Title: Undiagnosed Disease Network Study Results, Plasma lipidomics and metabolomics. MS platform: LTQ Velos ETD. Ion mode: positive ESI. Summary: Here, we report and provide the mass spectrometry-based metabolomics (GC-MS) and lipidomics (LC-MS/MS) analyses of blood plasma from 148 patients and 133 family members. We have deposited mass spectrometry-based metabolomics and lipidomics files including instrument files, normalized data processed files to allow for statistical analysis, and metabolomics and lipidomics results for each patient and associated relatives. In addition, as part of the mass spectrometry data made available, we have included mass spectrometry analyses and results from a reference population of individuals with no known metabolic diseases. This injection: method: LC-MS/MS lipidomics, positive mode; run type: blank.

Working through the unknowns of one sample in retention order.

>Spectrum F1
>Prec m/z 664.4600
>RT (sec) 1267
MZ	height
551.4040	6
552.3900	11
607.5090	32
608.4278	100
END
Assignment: Best ion formula, uncertain: C42H64O4P+. What was isolated is the M+1 isotope of that ion.

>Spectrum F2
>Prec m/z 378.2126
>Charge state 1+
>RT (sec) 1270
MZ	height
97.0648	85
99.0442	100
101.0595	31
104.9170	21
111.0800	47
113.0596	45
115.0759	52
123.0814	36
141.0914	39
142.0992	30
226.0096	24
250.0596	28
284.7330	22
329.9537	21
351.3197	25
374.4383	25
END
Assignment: Best ion formula, uncertain: C17H32NO8+. A better scan would help confirm this. Confidence 0.78.
Fragment ions: m/z 97.0648 C6H9O+; m/z 99.0442 C5H7O2+; m/z 101.0595 C5H9O2+; m/z 111.0800 C7H11O+; m/z 113.0596 C6H9O2+; m/z 115.0759 C6H11O2+; m/z 123.0814 C8H11O+; m/z 141.0914 C8H13O2+

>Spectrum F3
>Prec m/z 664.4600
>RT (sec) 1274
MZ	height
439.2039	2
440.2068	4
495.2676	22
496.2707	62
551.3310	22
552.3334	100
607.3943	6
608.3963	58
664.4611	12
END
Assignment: Losses from the precursor: C4H8 to 608.3963. Formula candidates: C41H62NO6+ (score 0.11, explains 68%).

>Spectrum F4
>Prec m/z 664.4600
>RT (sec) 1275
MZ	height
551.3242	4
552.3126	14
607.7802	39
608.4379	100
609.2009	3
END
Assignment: Tentatively Tris(2,4-di-tert-butylphenyl)phosphate, CC(C)(C)c1ccc(OP(=O)(Oc2ccc(C(C)(C)C)cc2C(C)(C)C)Oc2ccc(C(C)(C)C)cc2C(C)(C)C)c(C(C)(C)C)c1 (C42H63O4P, [M+H]+). What was isolated is the M+1 isotope of that ion. Confidence 0.58.

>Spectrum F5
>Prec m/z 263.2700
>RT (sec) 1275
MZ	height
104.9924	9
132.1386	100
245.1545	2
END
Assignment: Best ion formula, uncertain: C14H35N2O2+. Confidence 0.74.
Fragment ions: m/z 132.1386 C7H18NO+ loss of C7H17NO

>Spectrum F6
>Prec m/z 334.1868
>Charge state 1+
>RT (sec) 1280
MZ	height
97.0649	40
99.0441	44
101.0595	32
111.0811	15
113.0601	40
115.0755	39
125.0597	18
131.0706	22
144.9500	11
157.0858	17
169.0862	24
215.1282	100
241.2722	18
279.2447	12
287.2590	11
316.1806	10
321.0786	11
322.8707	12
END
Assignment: Best ion formula, uncertain: C15H28NO7+. This spectrum alone may not be enough to confirm it. Confidence 0.80.
Fragment ions: m/z 97.0649 C6H9O+; m/z 99.0441 C5H7O2+; m/z 101.0595 C5H9O2+; m/z 111.0811 C7H11O+; m/z 113.0601 C6H9O2+; m/z 115.0755 C6H11O2+; m/z 125.0597 C7H9O2+; m/z 131.0706 C6H11O3+; m/z 157.0858 C8H13O3+ loss of C7H15NO4; m/z 169.0862 C9H13O3+ loss of C6H15NO4; m/z 215.1282 C11H19O4+ loss of C4H9NO3

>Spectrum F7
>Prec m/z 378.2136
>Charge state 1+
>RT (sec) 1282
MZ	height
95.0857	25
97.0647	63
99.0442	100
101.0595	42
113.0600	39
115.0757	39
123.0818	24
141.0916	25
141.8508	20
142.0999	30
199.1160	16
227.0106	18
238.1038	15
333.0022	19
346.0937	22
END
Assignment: By mass alone: 141.0916 C8H13O2+, 115.0757 C6H11O2+, 113.0600 C6H9O2+, 99.0442 C5H7O2+, 97.0647 C6H9O+, 95.0857 C7H11+. Formula candidates: C17H32NO8+ (score 0.41, explains 57%).

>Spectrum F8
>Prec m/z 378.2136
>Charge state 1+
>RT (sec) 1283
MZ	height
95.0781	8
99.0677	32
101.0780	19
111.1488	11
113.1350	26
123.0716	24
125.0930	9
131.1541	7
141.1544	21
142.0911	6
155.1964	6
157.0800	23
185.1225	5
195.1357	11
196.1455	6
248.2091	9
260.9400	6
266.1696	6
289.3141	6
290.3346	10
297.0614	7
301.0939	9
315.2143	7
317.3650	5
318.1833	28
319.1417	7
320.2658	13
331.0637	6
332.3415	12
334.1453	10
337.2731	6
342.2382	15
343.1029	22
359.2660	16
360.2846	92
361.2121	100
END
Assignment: Losses from the precursor: HCl to 342.2382. By mass alone: 131.1541 C7H19N2+.

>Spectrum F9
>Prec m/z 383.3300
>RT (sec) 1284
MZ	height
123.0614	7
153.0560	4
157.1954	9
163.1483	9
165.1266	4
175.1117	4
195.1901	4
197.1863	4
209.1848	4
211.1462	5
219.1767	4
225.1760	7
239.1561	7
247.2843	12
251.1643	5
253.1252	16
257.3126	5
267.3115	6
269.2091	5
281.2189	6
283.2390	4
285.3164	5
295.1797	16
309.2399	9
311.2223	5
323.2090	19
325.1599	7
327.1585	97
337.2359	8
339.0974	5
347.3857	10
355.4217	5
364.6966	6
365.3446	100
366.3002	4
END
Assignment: By mass alone: 163.1483 C12H19+, 157.1954 C11H25+.

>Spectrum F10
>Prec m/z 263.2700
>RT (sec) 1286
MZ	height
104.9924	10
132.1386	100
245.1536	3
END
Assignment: Best ion formula, uncertain: C14H35N2O2+. Confidence 0.74.
Fragment ions: m/z 132.1386 C7H18NO+ loss of C7H17NO

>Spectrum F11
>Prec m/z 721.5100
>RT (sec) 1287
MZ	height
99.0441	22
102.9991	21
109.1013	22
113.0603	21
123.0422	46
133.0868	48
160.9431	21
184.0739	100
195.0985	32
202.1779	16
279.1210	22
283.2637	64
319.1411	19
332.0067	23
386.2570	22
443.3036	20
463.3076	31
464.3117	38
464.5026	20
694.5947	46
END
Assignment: By mass alone: 133.0868 C6H13O3+, 113.0603 C6H9O2+, 109.1013 C8H13+, 99.0441 C5H7O2+. Possible markers: 133.0868 (polyethylene glycol unit).

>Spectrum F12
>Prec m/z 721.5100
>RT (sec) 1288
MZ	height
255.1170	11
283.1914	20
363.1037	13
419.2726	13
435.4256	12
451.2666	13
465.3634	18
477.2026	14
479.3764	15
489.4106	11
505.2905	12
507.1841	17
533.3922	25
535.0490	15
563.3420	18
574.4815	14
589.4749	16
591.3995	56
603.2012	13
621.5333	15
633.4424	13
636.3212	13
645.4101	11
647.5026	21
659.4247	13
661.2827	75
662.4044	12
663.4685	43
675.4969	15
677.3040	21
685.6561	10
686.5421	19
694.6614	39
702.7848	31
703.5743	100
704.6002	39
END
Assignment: Best ion formula, uncertain: C38H73O12+. A better scan would help confirm this.

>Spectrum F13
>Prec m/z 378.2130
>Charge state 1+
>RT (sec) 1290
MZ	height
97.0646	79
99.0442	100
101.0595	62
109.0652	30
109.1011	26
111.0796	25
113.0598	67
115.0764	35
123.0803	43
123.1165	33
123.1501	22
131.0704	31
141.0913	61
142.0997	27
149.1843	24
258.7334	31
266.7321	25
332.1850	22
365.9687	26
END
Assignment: Best ion formula, uncertain: C17H32NO8+. A better scan would help confirm this. Confidence 0.78.
Fragment ions: m/z 97.0646 C6H9O+; m/z 99.0442 C5H7O2+; m/z 101.0595 C5H9O2+; m/z 109.0652 C7H9O+; m/z 109.1011 C8H13+; m/z 113.0598 C6H9O2+; m/z 115.0764 C6H11O2+; m/z 123.0803 C8H11O+; m/z 123.1165 C9H15+; m/z 131.0704 C6H11O3+; m/z 141.0913 C8H13O2+

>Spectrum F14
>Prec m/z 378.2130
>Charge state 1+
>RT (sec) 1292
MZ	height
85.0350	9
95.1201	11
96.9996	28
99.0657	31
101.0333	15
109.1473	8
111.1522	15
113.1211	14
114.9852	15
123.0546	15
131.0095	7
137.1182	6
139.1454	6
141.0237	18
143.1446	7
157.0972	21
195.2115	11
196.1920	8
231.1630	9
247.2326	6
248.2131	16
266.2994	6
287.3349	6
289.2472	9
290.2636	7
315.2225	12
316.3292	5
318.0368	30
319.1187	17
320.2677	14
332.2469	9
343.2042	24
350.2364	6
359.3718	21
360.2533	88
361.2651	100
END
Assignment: Best ion formula, uncertain: C17H32NO8+. A better scan would help confirm this.

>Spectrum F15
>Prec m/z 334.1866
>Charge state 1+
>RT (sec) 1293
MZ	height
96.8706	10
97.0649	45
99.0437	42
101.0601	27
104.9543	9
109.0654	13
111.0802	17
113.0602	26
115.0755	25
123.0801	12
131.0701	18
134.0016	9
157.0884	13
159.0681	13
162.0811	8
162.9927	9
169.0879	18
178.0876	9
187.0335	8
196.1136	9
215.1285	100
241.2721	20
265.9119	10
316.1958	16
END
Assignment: Best ion formula, uncertain: C15H28NO7+. This spectrum alone may not be enough to confirm it. Confidence 0.81.
Fragment ions: m/z 97.0649 C6H9O+; m/z 99.0437 C5H7O2+; m/z 101.0601 C5H9O2+; m/z 109.0654 C7H9O+; m/z 111.0802 C7H11O+; m/z 113.0602 C6H9O2+; m/z 115.0755 C6H11O2+; m/z 123.0801 C8H11O+; m/z 131.0701 C6H11O3+; m/z 157.0884 C11H11N+•; m/z 159.0681 C10H9NO+•; m/z 215.1285 C11H19O4+ loss of C4H9NO3

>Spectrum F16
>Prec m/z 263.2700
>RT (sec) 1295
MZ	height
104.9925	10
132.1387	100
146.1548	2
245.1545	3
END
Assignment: Best ion formula, uncertain: C14H35N2O2+. Confidence 0.74.
Fragment ions: m/z 132.1387 C7H18NO+ loss of C7H17NO
